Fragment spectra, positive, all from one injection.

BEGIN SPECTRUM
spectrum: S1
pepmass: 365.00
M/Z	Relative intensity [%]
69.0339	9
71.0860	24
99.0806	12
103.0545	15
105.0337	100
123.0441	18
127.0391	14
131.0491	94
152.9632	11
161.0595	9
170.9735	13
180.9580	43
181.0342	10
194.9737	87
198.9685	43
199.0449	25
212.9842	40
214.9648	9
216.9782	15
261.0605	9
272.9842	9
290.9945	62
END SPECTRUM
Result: By mass alone: 127.0391 C6H7O3+, 123.0441 C7H7O2+, 103.0545 C8H7+, 99.0806 C6H11O+, 71.0860 C5H11+, 69.0339 C4H5O+. Eluted at 3.5 min.

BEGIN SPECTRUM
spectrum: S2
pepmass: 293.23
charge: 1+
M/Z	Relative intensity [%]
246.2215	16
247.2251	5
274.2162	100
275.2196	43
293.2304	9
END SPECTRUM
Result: C18H30NO2+; most likely C18H29NO2 as [M+H]+. No structure assigned. The selected precursor is its M+1 isotope peak. Eluted at 3.7 min.

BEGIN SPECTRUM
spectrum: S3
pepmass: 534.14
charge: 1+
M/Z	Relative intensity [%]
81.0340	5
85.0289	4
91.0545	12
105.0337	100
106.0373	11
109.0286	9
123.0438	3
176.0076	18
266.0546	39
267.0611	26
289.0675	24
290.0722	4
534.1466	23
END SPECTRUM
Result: By mass alone: 109.0286 C6H5O2+, 91.0545 C7H7+, 81.0340 C5H5O+. Eluted at 3.8 min.

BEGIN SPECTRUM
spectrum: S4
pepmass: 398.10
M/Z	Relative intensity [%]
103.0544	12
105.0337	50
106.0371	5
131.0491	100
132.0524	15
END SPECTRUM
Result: By mass alone: 103.0544 C8H7+. Eluted at 3.9 min.

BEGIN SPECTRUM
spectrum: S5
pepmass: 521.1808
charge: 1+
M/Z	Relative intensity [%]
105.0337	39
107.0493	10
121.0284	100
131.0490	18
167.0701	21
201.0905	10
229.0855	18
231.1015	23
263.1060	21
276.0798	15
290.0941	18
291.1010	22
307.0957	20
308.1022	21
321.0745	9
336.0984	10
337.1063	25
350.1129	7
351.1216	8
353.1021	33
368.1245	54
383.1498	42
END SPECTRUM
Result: By mass alone: 107.0493 C7H7O+. Eluted at 4.0 min.

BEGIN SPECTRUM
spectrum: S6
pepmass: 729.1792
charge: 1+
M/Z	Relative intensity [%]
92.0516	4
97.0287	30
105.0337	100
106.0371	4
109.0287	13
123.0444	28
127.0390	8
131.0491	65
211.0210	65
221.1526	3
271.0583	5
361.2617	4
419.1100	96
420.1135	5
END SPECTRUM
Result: By mass alone: 127.0390 C6H7O3+, 123.0444 C7H7O2+, 109.0287 C6H5O2+, 97.0287 C5H5O2+. Eluted at 4.0 min.

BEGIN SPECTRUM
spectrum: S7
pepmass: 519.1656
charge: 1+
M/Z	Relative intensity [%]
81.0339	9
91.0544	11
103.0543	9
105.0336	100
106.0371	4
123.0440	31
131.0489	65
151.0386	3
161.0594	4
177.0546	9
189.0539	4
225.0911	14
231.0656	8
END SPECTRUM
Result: By mass alone: 123.0440 C7H7O2+, 103.0543 C8H7+, 91.0544 C7H7+, 81.0339 C5H5O+. Eluted at 4.0 min.

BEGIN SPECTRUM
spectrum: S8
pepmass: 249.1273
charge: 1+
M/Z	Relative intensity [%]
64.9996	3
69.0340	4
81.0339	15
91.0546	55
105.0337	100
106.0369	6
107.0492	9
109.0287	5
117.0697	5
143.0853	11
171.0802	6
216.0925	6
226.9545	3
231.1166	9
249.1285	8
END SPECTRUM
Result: By mass alone: 143.0853 C11H11+, 117.0697 C9H9+, 91.0546 C7H7+, 81.0339 C5H5O+. Eluted at 4.1 min.

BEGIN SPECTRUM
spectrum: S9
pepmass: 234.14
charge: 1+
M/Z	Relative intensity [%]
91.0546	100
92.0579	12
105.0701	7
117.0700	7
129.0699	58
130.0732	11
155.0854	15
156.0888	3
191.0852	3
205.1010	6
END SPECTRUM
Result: By mass alone: 155.0854 C12H11+. Eluted at 4.2 min.

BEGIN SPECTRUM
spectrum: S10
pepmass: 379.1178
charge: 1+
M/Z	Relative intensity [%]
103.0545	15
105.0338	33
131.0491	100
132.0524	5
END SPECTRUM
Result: By mass alone: 103.0545 C8H7+. Eluted at 4.3 min.

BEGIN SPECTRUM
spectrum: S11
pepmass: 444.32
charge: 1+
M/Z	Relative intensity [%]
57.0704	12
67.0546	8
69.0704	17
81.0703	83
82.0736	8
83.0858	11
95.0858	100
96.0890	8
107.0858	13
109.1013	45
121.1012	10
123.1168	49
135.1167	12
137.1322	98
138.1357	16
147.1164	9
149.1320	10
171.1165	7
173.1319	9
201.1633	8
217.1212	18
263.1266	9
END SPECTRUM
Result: By mass alone: 171.1165 C13H15+, 137.1322 C10H17+, 123.1168 C9H15+, 109.1013 C8H13+, 107.0858 C8H11+, 95.0858 C7H11+, 83.0858 C6H11+, 81.0703 C6H9+, 69.0704 C5H9+, 67.0546 C5H7+, 57.0704 C4H9+. Eluted at 4.5 min.

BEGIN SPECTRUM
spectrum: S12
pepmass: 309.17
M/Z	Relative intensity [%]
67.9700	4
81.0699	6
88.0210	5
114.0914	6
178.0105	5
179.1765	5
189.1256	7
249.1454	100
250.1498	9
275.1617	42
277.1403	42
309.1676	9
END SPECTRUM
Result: By mass alone: 114.0914 C6H12NO+, 81.0699 C6H9+. Eluted at 4.6 min.

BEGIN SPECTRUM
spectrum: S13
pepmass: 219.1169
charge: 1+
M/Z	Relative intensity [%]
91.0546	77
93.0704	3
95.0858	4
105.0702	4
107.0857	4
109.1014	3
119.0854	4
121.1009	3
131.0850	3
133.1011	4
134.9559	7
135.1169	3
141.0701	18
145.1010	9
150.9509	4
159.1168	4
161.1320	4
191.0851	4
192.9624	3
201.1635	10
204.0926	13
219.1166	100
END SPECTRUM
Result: By mass alone: 141.0701 C11H9+. Eluted at 4.6 min.

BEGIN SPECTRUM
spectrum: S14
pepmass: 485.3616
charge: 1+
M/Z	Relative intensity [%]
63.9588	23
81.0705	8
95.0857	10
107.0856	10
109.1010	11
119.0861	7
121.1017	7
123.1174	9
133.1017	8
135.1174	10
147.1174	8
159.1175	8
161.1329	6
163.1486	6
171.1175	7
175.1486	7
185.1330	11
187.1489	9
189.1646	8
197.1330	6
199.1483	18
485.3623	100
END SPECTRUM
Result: By mass alone: 171.1175 C13H15+, 163.1486 C12H19+, 161.1329 C12H17+, 159.1175 C12H15+, 147.1174 C11H15+, 133.1017 C10H13+, 123.1174 C9H15+, 119.0861 C9H11+, 109.1010 C8H13+, 107.0856 C8H11+, 95.0857 C7H11+, 81.0705 C6H9+. Eluted at 4.7 min.

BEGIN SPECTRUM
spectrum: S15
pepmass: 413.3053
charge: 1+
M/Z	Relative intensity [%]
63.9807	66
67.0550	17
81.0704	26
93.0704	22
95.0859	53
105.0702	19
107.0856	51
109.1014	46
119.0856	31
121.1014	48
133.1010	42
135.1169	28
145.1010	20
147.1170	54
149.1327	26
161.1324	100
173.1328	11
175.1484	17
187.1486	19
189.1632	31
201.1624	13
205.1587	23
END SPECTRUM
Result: By mass alone: 173.1328 C13H17+, 161.1324 C12H17+, 149.1327 C11H17+, 147.1170 C11H15+, 145.1010 C11H13+, 133.1010 C10H13+, 119.0856 C9H11+, 109.1014 C8H13+, 107.0856 C8H11+, 105.0702 C8H9+, 95.0859 C7H11+, 93.0704 C7H9+, 81.0704 C6H9+. Eluted at 5.0 min.

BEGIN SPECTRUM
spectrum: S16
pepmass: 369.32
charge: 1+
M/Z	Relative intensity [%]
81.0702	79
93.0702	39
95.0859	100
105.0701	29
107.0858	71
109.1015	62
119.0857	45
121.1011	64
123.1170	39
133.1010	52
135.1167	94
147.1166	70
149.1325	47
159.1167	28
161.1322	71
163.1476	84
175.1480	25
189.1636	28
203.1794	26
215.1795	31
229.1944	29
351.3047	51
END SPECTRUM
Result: By mass alone: 161.1322 C12H17+, 159.1167 C12H15+, 149.1325 C11H17+, 147.1166 C11H15+, 133.1010 C10H13+, 123.1170 C9H15+, 119.0857 C9H11+, 109.1015 C8H13+, 107.0858 C8H11+, 105.0701 C8H9+, 95.0859 C7H11+, 93.0702 C7H9+, 81.0702 C6H9+. Eluted at 5.0 min.

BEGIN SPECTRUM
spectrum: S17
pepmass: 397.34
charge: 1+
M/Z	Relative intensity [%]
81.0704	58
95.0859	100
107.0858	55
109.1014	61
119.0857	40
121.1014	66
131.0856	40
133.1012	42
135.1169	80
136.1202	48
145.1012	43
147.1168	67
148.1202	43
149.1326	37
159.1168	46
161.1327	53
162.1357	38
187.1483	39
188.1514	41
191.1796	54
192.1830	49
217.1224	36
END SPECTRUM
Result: By mass alone: 161.1327 C12H17+, 159.1168 C12H15+, 149.1326 C11H17+, 147.1168 C11H15+, 145.1012 C11H13+, 133.1012 C10H13+, 131.0856 C10H11+, 119.0857 C9H11+, 109.1014 C8H13+, 107.0858 C8H11+, 95.0859 C7H11+, 81.0704 C6H9+. Eluted at 5.7 min.

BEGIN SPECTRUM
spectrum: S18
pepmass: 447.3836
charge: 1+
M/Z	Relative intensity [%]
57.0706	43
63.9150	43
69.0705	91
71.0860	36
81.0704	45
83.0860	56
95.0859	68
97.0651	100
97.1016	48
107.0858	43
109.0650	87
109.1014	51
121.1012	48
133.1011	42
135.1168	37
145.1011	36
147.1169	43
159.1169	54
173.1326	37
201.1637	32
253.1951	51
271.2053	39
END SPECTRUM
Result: By mass alone: 173.1326 C13H17+, 159.1169 C12H15+, 147.1169 C11H15+, 145.1011 C11H13+, 133.1011 C10H13+, 109.1014 C8H13+, 109.0650 C7H9O+, 107.0858 C8H11+, 97.1016 C7H13+, 97.0651 C6H9O+, 95.0859 C7H11+, 83.0860 C6H11+, 81.0704 C6H9+, 71.0860 C5H11+, 69.0705 C5H9+. Eluted at 6.6 min.

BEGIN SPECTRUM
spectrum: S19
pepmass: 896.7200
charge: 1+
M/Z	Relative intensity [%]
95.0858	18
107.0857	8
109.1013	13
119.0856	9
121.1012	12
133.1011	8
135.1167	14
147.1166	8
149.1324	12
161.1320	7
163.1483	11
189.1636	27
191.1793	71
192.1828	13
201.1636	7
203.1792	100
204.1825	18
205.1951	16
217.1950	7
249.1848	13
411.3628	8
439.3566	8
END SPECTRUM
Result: By mass alone: 163.1483 C12H19+, 149.1324 C11H17+, 147.1166 C11H15+, 133.1011 C10H13+, 119.0856 C9H11+, 109.1013 C8H13+, 107.0857 C8H11+, 95.0858 C7H11+. Eluted at 6.8 min.

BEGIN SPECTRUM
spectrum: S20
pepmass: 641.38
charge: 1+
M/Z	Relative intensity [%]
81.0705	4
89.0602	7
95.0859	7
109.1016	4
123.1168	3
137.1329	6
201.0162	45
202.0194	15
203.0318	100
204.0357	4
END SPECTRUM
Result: By mass alone: 137.1329 C10H17+, 95.0859 C7H11+, 89.0602 C4H9O2+. Eluted at 7.0 min.

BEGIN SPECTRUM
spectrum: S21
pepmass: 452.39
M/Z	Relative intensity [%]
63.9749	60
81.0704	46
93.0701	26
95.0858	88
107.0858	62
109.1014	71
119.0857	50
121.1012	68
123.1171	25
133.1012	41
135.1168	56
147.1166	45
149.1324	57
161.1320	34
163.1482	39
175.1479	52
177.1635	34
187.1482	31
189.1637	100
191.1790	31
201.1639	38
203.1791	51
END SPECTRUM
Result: By mass alone: 163.1482 C12H19+, 149.1324 C11H17+, 147.1166 C11H15+, 133.1012 C10H13+, 123.1171 C9H15+, 119.0857 C9H11+, 109.1014 C8H13+, 107.0858 C8H11+, 95.0858 C7H11+, 93.0701 C7H9+, 81.0704 C6H9+. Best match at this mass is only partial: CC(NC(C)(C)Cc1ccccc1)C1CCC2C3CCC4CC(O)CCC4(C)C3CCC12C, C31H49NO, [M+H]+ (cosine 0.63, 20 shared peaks). Eluted at 7.2 min.

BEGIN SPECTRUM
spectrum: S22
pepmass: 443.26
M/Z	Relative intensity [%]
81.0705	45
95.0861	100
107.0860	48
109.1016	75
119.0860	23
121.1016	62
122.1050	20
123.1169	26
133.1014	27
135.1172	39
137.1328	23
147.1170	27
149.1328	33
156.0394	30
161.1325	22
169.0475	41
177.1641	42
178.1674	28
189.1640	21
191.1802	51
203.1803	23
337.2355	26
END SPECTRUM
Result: By mass alone: 161.1325 C12H17+, 149.1328 C11H17+, 147.1170 C11H15+, 137.1328 C10H17+, 133.1014 C10H13+, 123.1169 C9H15+, 119.0860 C9H11+, 109.1016 C8H13+, 107.0860 C8H11+, 95.0861 C7H11+, 81.0705 C6H9+. Eluted at 7.4 min.

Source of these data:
Sample origin: Euphorbiaceae
Mass spectrometer: Q-Exactive Plus
Preparation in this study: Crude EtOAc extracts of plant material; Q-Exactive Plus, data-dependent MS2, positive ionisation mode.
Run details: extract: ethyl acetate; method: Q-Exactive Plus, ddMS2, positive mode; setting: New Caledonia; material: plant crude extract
Title: New Caledonian Euphorbiaceae part1
MassIVE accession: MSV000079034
